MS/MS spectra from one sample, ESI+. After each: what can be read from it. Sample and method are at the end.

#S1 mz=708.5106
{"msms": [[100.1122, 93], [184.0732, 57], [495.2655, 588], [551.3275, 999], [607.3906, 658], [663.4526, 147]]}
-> Neutral losses: C2H7N to 663.4526. Small ions: 100.1122 C6H14N+. RT = 76.7 min

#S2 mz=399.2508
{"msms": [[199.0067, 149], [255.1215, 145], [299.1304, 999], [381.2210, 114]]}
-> The ion is C18H40O7P+. This scan alone may not settle the call. Some main peaks are unassigned, so the spectrum may be mixed. RT = 76.9 min

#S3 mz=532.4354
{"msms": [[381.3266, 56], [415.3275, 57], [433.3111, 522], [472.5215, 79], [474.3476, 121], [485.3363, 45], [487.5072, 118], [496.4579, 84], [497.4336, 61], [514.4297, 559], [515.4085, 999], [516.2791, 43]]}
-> Neutral losses: NH3 to 515.4085. Best ion formula, uncertain: C33H58NO4+. RT = 77.4 min

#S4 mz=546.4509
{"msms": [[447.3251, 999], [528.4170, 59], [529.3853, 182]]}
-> Best ion formula, uncertain: C34H60NO4+. This scan alone may not settle the call. Some main peaks are unassigned, so the spectrum may be mixed. RT = 77.2 min

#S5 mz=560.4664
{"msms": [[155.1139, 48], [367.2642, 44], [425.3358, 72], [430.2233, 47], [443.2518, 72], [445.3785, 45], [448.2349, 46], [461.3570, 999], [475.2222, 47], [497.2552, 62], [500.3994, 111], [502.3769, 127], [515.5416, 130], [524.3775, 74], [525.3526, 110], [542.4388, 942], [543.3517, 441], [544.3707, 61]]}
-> Best ion formula, uncertain: C35H62NO4+. This scan alone may not settle the call. Some main peaks are unassigned, so the spectrum may be mixed. RT = 77.2 min

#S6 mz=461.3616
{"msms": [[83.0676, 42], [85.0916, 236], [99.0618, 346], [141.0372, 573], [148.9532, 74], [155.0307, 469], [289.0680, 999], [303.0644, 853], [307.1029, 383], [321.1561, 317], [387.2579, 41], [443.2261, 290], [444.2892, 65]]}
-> The ion is C29H49O4+. This scan alone may not settle the call. Some main peaks are unassigned, so the spectrum may be mixed. RT = 77.7 min

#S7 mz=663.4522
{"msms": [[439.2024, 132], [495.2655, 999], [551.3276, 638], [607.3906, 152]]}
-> Neutral losses: C4H8 to 607.3906. Likely Tris(2,4-di-tert-butylphenyl)phosphate, CC(C)(C)c1ccc(OP(=O)(Oc2ccc(C(C)(C)C)cc2C(C)(C)C)Oc2ccc(C(C)(C)C)cc2C(C)(C)C)c(C(C)(C)C)c1 (C42H63O4P, [M+H]+). Likely class: Organic phosphoric acids and derivatives. RT = 77.1 min.
Chance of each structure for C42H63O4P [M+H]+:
- Tris(2,4-di-tert-butylphenyl)phosphate, CC(C)(C)c1ccc(OP(=O)(Oc2ccc(C(C)(C)C)cc2C(C)(C)C)Oc2ccc(C(C)(C)C)cc2C(C)(C)C)c(C(C)(C)C)c1, p=80%
- tris(3,5-ditert-butylphenyl) phosphate, CC(C)(C)c1cc(OP(=O)(Oc2cc(C(C)(C)C)cc(C(C)(C)C)c2)Oc2cc(C(C)(C)C)cc(C(C)(C)C)c2)cc(C(C)(C)C)c1, p=4%
- none of these, p=16%

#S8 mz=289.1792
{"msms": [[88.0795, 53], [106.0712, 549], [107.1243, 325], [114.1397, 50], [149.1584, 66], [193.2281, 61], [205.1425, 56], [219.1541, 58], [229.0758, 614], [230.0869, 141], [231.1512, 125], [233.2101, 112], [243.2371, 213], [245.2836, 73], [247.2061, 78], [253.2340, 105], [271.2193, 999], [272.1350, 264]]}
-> Best ion formula, uncertain: C18H25O3+. This scan alone may not settle the call. Some main peaks are unassigned, so the spectrum may be mixed. RT = 77.6 min

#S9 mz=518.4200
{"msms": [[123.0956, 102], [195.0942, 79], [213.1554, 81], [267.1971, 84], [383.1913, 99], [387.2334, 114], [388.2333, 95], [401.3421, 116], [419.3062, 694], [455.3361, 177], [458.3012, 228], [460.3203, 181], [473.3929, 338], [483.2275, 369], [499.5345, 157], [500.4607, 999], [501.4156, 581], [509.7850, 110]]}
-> Best ion formula, uncertain: C32H56NO4+. RT = 76.9 min

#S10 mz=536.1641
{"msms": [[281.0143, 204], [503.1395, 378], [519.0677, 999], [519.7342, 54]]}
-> Reads as siloxane background ion. This scan alone may not settle the call. RT = 77.5 min

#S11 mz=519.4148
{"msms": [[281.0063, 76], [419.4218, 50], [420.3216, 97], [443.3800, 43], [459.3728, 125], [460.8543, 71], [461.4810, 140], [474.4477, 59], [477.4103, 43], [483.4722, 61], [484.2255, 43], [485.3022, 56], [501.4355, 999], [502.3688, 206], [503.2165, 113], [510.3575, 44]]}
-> Best ion formula, uncertain: C31H55N2O4+. This scan alone may not settle the call. Some main peaks are unassigned, so the spectrum may be mixed. RT = 76.9 min

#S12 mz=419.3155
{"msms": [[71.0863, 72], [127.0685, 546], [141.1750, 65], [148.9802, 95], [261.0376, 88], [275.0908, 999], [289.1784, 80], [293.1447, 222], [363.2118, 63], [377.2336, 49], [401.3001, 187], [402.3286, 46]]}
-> Best ion formula, uncertain: C26H43O4+. Some main peaks are unassigned, so the spectrum may be mixed. RT = 77.2 min

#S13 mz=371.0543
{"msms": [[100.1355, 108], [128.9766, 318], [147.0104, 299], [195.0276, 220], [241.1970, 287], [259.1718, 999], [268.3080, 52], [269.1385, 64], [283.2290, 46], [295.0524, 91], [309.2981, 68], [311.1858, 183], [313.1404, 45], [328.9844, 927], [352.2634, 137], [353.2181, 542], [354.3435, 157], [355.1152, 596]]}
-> Reads as metal adduct ion. This scan alone may not settle the call. RT = 76.9 min

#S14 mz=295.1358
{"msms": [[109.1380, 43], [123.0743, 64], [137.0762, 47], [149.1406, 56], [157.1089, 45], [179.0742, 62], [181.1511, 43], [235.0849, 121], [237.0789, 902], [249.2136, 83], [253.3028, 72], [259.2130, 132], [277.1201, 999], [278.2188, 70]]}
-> Reads as siloxane background ion. This scan alone may not settle the call. RT = 77.5 min

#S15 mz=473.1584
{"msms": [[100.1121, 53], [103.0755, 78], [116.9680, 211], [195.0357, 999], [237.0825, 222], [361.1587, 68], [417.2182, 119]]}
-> Small ions: 103.0755 C5H11O2+, 100.1121 C6H14N+. RT = 77.3 min

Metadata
Sample origin: Mus musculus
MS platform: LTQ Orbitrap Velos Pro
Study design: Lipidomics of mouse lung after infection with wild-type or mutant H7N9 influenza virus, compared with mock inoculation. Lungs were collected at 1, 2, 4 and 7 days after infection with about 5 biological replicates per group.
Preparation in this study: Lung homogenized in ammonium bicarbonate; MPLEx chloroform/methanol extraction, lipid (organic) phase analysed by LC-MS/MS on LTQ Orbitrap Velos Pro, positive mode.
This injection: material: lung; time: 1 days; method: lipidomics LC-MS/MS positive mode, LTQ Orbitrap Velos Pro
Title: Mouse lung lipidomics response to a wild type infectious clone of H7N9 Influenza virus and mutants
